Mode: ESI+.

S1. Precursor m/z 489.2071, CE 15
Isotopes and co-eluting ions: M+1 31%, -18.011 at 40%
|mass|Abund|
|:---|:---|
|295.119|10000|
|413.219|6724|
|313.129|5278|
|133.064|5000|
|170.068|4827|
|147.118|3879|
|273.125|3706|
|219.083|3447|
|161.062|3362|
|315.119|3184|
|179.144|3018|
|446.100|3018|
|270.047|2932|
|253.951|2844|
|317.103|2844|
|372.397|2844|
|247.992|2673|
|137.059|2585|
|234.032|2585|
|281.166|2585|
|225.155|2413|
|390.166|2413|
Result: By mass alone: 147.118 C11H15+. No formula scored well. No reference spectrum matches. RT = 339 s

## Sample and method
Instrument: Waters SYNAPT G2-S
